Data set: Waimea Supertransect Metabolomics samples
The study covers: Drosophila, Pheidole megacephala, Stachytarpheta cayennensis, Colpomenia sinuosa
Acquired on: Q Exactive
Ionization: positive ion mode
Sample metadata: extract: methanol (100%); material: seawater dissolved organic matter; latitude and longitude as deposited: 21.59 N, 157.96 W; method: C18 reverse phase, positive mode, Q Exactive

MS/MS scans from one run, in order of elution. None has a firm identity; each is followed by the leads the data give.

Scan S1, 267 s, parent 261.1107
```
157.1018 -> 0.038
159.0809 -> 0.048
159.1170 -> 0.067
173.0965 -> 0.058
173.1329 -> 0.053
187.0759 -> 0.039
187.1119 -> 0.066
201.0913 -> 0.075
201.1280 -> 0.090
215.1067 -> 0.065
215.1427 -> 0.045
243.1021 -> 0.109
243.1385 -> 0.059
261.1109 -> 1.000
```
Ion formula probably C13H18NaO4+.
Peak formulas, by exact mass: m/z 261.1109 C13H18NaO4+ (precursor); m/z 201.0913 C13H13O2+; m/z 187.1119 C13H15O+; m/z 187.0759 C12H11O2+; m/z 173.0965 C12H13O+; m/z 159.1170 C12H15+; m/z 159.0809 C11H11O+; m/z 157.1018 C12H13+

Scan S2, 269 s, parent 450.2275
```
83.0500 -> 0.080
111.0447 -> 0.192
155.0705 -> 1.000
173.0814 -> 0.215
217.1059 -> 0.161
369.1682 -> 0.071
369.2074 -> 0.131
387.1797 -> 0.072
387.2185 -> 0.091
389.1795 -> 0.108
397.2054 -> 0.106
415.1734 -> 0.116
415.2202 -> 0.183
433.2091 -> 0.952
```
Low-mass fragments fit 111.0447 C6H7O2+, 83.0500 C5H7O+. No confident formula. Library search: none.

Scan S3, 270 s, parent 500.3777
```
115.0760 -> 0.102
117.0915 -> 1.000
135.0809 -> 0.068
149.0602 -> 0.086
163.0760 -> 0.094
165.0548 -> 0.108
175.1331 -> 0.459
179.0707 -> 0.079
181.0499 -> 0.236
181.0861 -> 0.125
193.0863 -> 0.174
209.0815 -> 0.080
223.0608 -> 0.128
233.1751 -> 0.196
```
[M+NH4]+ of C24H50O9; a weak lead is PPG (8), CC(O)COC(C)COC(C)COC(C)COC(C)COC(C)COC(C)COC(C)CO or something close to it. This scan alone may not settle the call.
Ranked candidates for C24H50O9 [M+NH4]+: PPG (8), CC(O)COC(C)COC(C)COC(C)COC(C)COC(C)COC(C)COC(C)CO: 16%; none of these: 84%
Peak formulas, by exact mass: m/z 233.1751 C12H25O4+; m/z 209.0815 C11H13O4+; m/z 193.0863 C11H13O3+; m/z 181.0861 C10H13O3+; m/z 181.0499 C9H9O4+; m/z 179.0707 C10H11O3+; m/z 175.1331 C9H19O3+; m/z 165.0548 C9H9O3+; m/z 163.0760 C10H11O2+; m/z 149.0602 C9H9O2+; m/z 135.0809 C9H11O+; m/z 117.0915 C6H13O2+; m/z 115.0760 C6H11O2+

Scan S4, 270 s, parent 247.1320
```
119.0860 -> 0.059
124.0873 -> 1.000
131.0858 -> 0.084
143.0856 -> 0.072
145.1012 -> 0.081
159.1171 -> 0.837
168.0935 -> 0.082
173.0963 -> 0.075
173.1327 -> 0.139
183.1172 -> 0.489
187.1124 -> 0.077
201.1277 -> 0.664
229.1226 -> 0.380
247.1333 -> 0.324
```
The ion is C15H19O3+.
Peak formulas, by exact mass: m/z 247.1333 C15H19O3+ (precursor); m/z 229.1226 C15H17O2+; m/z 201.1277 C14H17O+; m/z 187.1124 C13H15O+; m/z 183.1172 C14H15+; m/z 173.1327 C13H17+; m/z 173.0963 C12H13O+; m/z 159.1171 C12H15+; m/z 145.1012 C11H13+; m/z 143.0856 C11H11+; m/z 131.0858 C10H11+; m/z 119.0860 C9H11+

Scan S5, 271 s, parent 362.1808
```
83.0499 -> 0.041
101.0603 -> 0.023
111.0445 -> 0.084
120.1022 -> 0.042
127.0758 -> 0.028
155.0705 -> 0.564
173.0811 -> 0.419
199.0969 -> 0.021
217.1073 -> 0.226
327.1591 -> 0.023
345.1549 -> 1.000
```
[M+NH4]+ of C16H24O8; best candidate, uncertain: 1,4,11,14-tetraoxacycloicosane-5,10,15,20-tetrone, O=C1CCCCC(=O)OCCOC(=O)CCCCC(=O)OCCO1.
Ranked candidates for C16H24O8 [M+NH4]+: 1,4,11,14-tetraoxacycloicosane-5,10,15,20-tetrone, O=C1CCCCC(=O)OCCOC(=O)CCCCC(=O)OCCO1: 54%; 1,6,11,16-tetraoxacycloicosane-2,5,12,15-tetrone, O=C1CCC(=O)OCCCCOC(=O)CCC(=O)OCCCCO1: 3%; none of these: 43%
Peak formulas, by exact mass: m/z 345.1549 C16H25O8+; m/z 217.1073 C10H17O5+; m/z 173.0811 C8H13O4+; m/z 155.0705 C8H11O3+; m/z 111.0445 C6H7O2+; m/z 83.0499 C5H7O+

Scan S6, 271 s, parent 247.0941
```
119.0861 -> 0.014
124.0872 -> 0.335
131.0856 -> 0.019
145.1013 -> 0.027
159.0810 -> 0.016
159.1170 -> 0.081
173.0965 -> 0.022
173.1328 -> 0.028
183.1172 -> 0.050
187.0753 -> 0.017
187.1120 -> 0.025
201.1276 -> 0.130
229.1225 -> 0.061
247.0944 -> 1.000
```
C12H16NaO4+; most likely C12H16O4 as [M+Na]+. No structure assigned.
Peak formulas, by exact mass: m/z 247.0944 C12H16NaO4+ (precursor); m/z 187.0753 C12H11O2+; m/z 173.0965 C12H13O+; m/z 159.0810 C11H11O+; m/z 145.1013 C11H13+; m/z 131.0856 C10H11+; m/z 119.0861 C9H11+

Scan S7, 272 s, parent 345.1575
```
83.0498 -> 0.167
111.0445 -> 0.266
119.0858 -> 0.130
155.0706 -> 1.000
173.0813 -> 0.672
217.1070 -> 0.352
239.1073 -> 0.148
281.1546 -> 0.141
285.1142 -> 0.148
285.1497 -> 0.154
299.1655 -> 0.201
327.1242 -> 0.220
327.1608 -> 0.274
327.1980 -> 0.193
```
Possibly a dimer of the ion at 173.0813. Low-mass fragments fit 119.0858 C9H11+, 83.0498 C5H7O+. No confident formula. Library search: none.

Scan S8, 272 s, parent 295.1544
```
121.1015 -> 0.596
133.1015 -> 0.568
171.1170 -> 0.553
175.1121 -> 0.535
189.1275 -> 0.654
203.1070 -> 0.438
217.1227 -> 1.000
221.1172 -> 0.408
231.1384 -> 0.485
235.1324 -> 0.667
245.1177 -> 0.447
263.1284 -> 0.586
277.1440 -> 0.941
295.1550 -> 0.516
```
C16H23O5+; most likely C16H22O5 as [M+H]+. No structure assigned.
Peak formulas, by exact mass: m/z 295.1550 C16H23O5+ (precursor); m/z 277.1440 C16H21O4+; m/z 263.1284 C15H19O4+; m/z 245.1177 C15H17O3+; m/z 231.1384 C15H19O2+; m/z 221.1172 C13H17O3+; m/z 217.1227 C14H17O2+; m/z 203.1070 C13H15O2+; m/z 189.1275 C13H17O+; m/z 175.1121 C12H15O+; m/z 171.1170 C13H15+; m/z 133.1015 C10H13+; m/z 121.1015 C9H13+

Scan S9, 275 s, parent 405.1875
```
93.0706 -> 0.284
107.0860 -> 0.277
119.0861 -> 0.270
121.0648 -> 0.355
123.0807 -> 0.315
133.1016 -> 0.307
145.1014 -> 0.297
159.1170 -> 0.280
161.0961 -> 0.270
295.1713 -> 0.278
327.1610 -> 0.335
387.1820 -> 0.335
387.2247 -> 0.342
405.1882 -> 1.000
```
Ion formula probably C20H30NaO7+. This scan alone may not settle the call.
Peak formulas, by exact mass: m/z 405.1882 C20H30NaO7+ (precursor); m/z 327.1610 C20H23O4+; m/z 161.0961 C11H13O+; m/z 159.1170 C12H15+; m/z 145.1014 C11H13+; m/z 133.1016 C10H13+; m/z 123.0807 C8H11O+; m/z 121.0648 C8H9O+; m/z 119.0861 C9H11+; m/z 107.0860 C8H11+; m/z 93.0706 C7H9+

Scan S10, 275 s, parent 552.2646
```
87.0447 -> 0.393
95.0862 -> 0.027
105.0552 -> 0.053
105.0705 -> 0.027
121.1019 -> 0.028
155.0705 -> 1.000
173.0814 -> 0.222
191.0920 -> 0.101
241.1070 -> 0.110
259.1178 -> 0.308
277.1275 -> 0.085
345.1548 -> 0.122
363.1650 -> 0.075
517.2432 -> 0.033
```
Likely CC(O)CC(=O)OC(C)CC(=O)OC(C)CC(=O)OC(C)CC(=O)OC(C)CC(=O)OC(C)CC(=O)O (C24H38O13, [M+NH4]+).
Ranked candidates for C24H38O13 [M+NH4]+: CC(O)CC(=O)OC(C)CC(=O)OC(C)CC(=O)OC(C)CC(=O)OC(C)CC(=O)OC(C)CC(=O)O: 75%; none of these: 25%
Peak formulas, by exact mass: m/z 363.1650 C16H27O9+; m/z 345.1548 C16H25O8+; m/z 259.1178 C12H19O6+; m/z 241.1070 C12H17O5+; m/z 191.0920 C8H15O5+; m/z 173.0814 C8H13O4+; m/z 155.0705 C8H11O3+; m/z 105.0552 C4H9O3+; m/z 87.0447 C4H7O2+

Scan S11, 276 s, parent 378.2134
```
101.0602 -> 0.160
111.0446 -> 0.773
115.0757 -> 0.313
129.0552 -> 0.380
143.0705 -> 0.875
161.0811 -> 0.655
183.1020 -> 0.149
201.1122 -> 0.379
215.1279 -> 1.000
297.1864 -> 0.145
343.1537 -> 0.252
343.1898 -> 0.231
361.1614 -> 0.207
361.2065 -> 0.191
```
[M+NH4]+ of C17H28O8; a weak lead is 9-[2-(5-carboxypentanoyloxy)ethoxy]-9-oxononanoic acid, O=C(O)CCCCCCCC(=O)OCCOC(=O)CCCCC(=O)O or something close to it.
Peak formulas, by exact mass: m/z 215.1279 C11H19O4+; m/z 201.1122 C10H17O4+; m/z 183.1020 C10H15O3+; m/z 161.0811 C7H13O4+; m/z 143.0705 C7H11O3+; m/z 129.0552 C6H9O3+; m/z 115.0757 C6H11O2+; m/z 111.0446 C6H7O2+; m/z 101.0602 C5H9O2+

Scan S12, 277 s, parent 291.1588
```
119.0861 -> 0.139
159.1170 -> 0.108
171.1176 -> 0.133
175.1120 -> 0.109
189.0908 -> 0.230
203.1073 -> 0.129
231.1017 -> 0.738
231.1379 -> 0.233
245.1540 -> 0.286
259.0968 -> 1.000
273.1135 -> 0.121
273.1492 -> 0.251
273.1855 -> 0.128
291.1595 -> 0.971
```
The ion is C17H23O4+.
Peak formulas, by exact mass: m/z 291.1595 C17H23O4+ (precursor); m/z 273.1492 C17H21O3+; m/z 245.1540 C16H21O2+; m/z 231.1379 C15H19O2+; m/z 231.1017 C14H15O3+; m/z 203.1073 C13H15O2+; m/z 175.1120 C12H15O+; m/z 171.1176 C13H15+; m/z 159.1170 C12H15+; m/z 119.0861 C9H11+

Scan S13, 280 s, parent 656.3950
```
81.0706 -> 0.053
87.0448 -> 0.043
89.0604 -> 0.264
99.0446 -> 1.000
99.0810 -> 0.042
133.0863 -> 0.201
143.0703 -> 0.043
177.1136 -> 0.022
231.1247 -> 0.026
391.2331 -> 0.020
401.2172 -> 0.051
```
Low-mass fragments fit 99.0446 C5H7O2+, 89.0604 C4H9O2+, 81.0706 C6H9+. Often a marker: 89.0604 (polyethylene glycol unit); isomers are possible. Tentative formulas, best first: C34H59NO9P+ (97% of fragment height). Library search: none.

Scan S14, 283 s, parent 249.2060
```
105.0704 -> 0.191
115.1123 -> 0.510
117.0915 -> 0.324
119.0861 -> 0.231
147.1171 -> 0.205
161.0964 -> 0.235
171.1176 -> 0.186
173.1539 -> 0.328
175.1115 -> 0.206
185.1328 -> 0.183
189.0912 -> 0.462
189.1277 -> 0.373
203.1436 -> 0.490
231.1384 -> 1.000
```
Ion formula probably C13H29O4+. This scan alone may not settle the call. Some main peaks are unassigned, so the spectrum may be mixed.

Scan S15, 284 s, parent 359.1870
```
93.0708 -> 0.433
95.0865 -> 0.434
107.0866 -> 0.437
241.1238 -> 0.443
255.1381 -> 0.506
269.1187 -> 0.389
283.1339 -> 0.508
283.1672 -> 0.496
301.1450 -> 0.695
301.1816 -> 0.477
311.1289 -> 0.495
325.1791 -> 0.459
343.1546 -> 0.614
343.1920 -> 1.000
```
The ion is C21H27O5+. This scan alone may not settle the call.
Ranked candidates for C21H26O5 [M+H]+: C=C(C)C1CCC2=CC(CC(C)=CC(=O)C=C(C)C(=O)C1OC)OC2=O: 7%; COC1C23OC2CC2C4=C(CCC2(C)C3=CC2OC21C(C)C)C(=O)OC4: 3%; none of these: 90%
Peak formulas, by exact mass: m/z 343.1546 C20H23O5+; m/z 311.1289 C19H19O4+; m/z 301.1816 C19H25O3+; m/z 301.1450 C18H21O4+; m/z 283.1339 C18H19O3+; m/z 269.1187 C17H17O3+; m/z 255.1381 C17H19O2+; m/z 241.1238 C16H17O2+; m/z 107.0866 C8H11+; m/z 95.0865 C7H11+; m/z 93.0708 C7H9+

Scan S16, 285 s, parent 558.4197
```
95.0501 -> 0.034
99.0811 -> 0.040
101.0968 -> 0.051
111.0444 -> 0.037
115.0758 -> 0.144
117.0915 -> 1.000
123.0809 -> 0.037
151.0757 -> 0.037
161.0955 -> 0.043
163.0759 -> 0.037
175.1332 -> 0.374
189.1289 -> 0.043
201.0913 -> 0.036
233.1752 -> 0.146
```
[M+NH4]+ of C27H56O10; best candidate, uncertain: PPG (9), CC(O)COC(C)COC(C)COC(C)COC(C)COC(C)COC(C)COC(C)COC(C)CO.
Ranked candidates for C27H56O10 [M+NH4]+: PPG (9), CC(O)COC(C)COC(C)COC(C)COC(C)COC(C)COC(C)COC(C)COC(C)CO: 54%; none of these: 46%
Peak formulas, by exact mass: m/z 233.1752 C12H25O4+; m/z 189.1289 C13H17O+; m/z 175.1332 C9H19O3+; m/z 117.0915 C6H13O2+; m/z 115.0758 C6H11O2+; m/z 101.0968 C6H13O+; m/z 99.0811 C6H11O+

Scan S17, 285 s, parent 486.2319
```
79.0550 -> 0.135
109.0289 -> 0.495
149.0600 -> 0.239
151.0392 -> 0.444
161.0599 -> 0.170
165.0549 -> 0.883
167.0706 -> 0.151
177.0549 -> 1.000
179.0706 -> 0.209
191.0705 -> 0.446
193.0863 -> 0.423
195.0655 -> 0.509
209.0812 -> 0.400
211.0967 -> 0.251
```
Low-mass fragments fit 109.0289 C6H5O2+, 79.0550 C6H7+. Tentative formulas, best first: C27H36NO5S+ (100% of fragment height); C23H36NO10+ (100% of fragment height). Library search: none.

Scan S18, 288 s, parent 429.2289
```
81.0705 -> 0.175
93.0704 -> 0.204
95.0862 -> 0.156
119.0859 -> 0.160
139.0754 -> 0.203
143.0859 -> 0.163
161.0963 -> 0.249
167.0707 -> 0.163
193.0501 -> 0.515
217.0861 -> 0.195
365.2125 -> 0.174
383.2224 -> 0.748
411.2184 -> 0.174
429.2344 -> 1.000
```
Neutral losses: H2O to 411.2184. Tentative formulas, best first: C25H33O6+ (100% of fragment height). Assuming C25H33O6+: assigned ions: 411.2184 C25H31O5+, 383.2224 C24H31O4+, 365.2125 C24H29O3+, 217.0861 C13H13O3+, 193.0501 C10H9O4+, 167.0707 C9H11O3+, 161.0963 C11H13O+, 143.0859 C11H11+, 139.0754 C8H11O2+, 119.0859 C9H11+, 95.0862 C7H11+, 93.0704 C7H9+, 81.0705 C6H9+. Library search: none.

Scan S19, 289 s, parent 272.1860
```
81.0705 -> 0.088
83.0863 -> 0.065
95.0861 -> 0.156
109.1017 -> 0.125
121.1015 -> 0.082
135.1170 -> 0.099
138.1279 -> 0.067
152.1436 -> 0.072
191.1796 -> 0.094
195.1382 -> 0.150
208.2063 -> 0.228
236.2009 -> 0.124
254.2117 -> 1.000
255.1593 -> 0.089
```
C14H26NO4+; most likely C14H22O4 as [M+NH4]+. No structure assigned. Some main peaks are unassigned, so the spectrum may be mixed.

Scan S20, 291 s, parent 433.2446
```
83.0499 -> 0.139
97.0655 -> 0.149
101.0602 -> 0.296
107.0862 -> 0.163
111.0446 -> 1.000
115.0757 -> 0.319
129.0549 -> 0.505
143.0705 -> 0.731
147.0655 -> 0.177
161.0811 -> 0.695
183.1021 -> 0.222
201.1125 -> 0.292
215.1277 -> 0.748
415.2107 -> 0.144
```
C21H37O9+; most likely C21H36O9 as [M+H]+. No structure assigned.
Peak formulas, by exact mass: m/z 215.1277 C11H19O4+; m/z 201.1125 C10H17O4+; m/z 183.1021 C10H15O3+; m/z 161.0811 C7H13O4+; m/z 147.0655 C6H11O4+; m/z 143.0705 C7H11O3+; m/z 129.0549 C6H9O3+; m/z 115.0757 C6H11O2+; m/z 111.0446 C6H7O2+; m/z 107.0862 C8H11+; m/z 101.0602 C5H9O2+; m/z 97.0655 C6H9O+; m/z 83.0499 C5H7O+

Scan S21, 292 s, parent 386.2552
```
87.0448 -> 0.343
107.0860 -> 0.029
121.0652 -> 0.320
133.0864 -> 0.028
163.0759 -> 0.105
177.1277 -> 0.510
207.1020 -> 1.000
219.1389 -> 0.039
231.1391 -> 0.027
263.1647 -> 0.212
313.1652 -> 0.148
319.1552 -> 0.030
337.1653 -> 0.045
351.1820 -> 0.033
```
Likely Cc1cc(CCC(=O)OCCOCCOCCO)cc(C(C)(C)C)c1O (C20H32O6, [M+NH4]+). Class: Benzene and substituted derivatives.
Ranked candidates for C20H32O6 [M+NH4]+: Cc1cc(CCC(=O)OCCOCCOCCO)cc(C(C)(C)C)c1O: 78%; none of these: 22%
Peak formulas, by exact mass: m/z 313.1652 C16H25O6+ (*c1cc(CCC(=O)OCCOCCOCCO)cc(C)c1O); m/z 207.1020 C12H15O3+; m/z 177.1277 C12H17O+ (*Cc1cc(C)c(O)c(C(C)(C)C)c1); m/z 163.0759 C10H11O2+; m/z 121.0652 C8H9O+; m/z 87.0448 C4H7O2+

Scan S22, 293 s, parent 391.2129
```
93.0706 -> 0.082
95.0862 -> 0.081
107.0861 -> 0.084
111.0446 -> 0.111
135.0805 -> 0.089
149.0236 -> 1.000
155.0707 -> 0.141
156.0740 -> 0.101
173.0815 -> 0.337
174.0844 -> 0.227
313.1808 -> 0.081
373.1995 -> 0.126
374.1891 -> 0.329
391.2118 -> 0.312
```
C22H31O6+; most likely C22H30O6 as [M+H]+. No structure assigned. This scan alone may not settle the call.
Peak formulas, by exact mass: m/z 391.2118 C22H31O6+ (precursor); m/z 313.1808 C20H25O3+; m/z 173.0815 C8H13O4+; m/z 155.0707 C8H11O3+; m/z 149.0236 C8H5O3+; m/z 135.0805 C9H11O+; m/z 111.0446 C6H7O2+; m/z 107.0861 C8H11+; m/z 95.0862 C7H11+; m/z 93.0706 C7H9+

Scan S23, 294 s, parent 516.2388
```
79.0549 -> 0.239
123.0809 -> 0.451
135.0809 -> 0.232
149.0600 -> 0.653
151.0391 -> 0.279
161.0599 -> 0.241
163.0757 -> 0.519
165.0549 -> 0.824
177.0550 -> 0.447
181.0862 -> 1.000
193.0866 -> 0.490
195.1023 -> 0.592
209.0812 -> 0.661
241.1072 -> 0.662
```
Tentative formulas, best first: C31H34NO6+ (100% of fragment height). Assuming C31H34NO6+: main product ions: 241.1072 C12H17O5+, 209.0812 C11H13O4+, 195.1023 C11H15O3+, 193.0866 C11H13O3+, 181.0862 C10H13O3+, 177.0550 C10H9O3+, 165.0549 C9H9O3+, 163.0757 C10H11O2+, 161.0599 C10H9O2+, 151.0391 C8H7O3+, 149.0600 C9H9O2+, 135.0809 C9H11O+, 123.0809 C8H11O+, 79.0549 C6H7+. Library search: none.

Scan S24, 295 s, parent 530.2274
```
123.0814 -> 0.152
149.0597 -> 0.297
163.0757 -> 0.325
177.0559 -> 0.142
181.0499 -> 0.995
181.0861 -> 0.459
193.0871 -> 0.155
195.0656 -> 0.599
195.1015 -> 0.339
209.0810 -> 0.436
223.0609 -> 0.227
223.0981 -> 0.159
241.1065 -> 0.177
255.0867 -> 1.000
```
Low-mass fragments fit 123.0814 C8H11O+. Tentative formulas, best first: C21H40NO12S+ (100% of fragment height). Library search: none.

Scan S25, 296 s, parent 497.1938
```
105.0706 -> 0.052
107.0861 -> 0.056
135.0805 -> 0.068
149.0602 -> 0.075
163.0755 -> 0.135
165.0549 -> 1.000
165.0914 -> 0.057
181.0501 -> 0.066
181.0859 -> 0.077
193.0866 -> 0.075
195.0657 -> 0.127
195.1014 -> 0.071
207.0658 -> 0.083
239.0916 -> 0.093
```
Low-mass fragments fit 107.0861 C8H11+, 105.0706 C8H9+. Tentative formulas, best first: C24H34O9P+ (100% of fragment height). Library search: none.

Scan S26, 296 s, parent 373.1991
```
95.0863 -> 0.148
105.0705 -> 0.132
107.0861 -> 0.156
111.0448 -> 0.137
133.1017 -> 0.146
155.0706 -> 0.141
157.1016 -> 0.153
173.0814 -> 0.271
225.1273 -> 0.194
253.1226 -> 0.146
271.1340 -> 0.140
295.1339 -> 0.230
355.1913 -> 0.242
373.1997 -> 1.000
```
Ion formula probably C20H30NaO5+.
Ranked candidates for C20H30O5 [M+Na]+: Andrographolide, C=C1CCC2C(C)(CO)C(O)CCC2(C)C1CC=C1C(=O)OCC1O: 18%; 14-deoxy-11-hydroxyandrographolide, C=C1CCC2C(C)(CO)C(O)CCC2(C)C1C(O)CC1=CCOC1=O: 4%; none of these: 78%
Peak formulas, by exact mass: m/z 373.1997 C20H30NaO5+ (precursor); m/z 355.1913 C20H28NaO4+; m/z 271.1340 C17H19O3+; m/z 253.1226 C17H17O2+; m/z 173.0814 C8H13O4+; m/z 157.1016 C12H13+; m/z 155.0706 C8H11O3+; m/z 133.1017 C10H13+; m/z 111.0448 C6H7O2+; m/z 107.0861 C8H11+; m/z 105.0705 C8H9+; m/z 95.0863 C7H11+

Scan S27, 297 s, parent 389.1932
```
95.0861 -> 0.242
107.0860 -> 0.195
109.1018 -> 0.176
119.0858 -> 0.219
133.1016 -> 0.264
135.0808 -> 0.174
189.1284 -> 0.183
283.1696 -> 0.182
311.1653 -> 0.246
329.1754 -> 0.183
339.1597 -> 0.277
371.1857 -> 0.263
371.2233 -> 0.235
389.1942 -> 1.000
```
Ion formula probably C20H30NaO6+.
Peak formulas, by exact mass: m/z 389.1942 C20H30NaO6+ (precursor); m/z 371.1857 C20H28NaO5+; m/z 311.1653 C20H23O3+; m/z 189.1284 C13H17O+; m/z 135.0808 C9H11O+; m/z 133.1016 C10H13+; m/z 119.0858 C9H11+; m/z 109.1018 C8H13+; m/z 107.0860 C8H11+; m/z 95.0861 C7H11+

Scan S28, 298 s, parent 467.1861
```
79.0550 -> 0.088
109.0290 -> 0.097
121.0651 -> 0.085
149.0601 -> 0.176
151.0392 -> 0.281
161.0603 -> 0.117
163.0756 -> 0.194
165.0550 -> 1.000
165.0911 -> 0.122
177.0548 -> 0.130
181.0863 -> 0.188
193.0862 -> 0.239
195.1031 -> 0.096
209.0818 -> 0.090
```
Tentative formulas, best first: C30H27O5+ (100% of fragment height). Top candidate: [M+H]+ of C30H26O5. Assuming C30H27O5+: fragment formulas: 209.0818 C11H13O4+, 195.1031 C11H15O3+, 193.0862 C11H13O3+, 181.0863 C10H13O3+, 177.0548 C10H9O3+, 165.0911 C10H13O2+, 165.0550 C9H9O3+, 163.0756 C10H11O2+, 161.0603 C10H9O2+, 151.0392 C8H7O3+, 149.0601 C9H9O2+, 121.0651 C8H9O+, 109.0290 C6H5O2+, 79.0550 C6H7+. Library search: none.

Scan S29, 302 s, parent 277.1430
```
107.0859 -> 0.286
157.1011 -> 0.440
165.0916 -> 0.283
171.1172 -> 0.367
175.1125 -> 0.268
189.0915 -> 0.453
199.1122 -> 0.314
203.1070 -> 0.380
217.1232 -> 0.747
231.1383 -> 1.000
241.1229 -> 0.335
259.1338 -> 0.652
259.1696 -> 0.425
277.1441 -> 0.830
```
The ion is C14H22NaO4+. This ion alone may not settle the call.
Peak formulas, by exact mass: m/z 277.1441 C14H22NaO4+ (precursor); m/z 217.1232 C14H17O2+; m/z 203.1070 C13H15O2+; m/z 199.1122 C14H15O+; m/z 189.0915 C12H13O2+; m/z 175.1125 C12H15O+; m/z 171.1172 C13H15+; m/z 165.0916 C10H13O2+; m/z 157.1011 C12H13+; m/z 107.0859 C8H11+
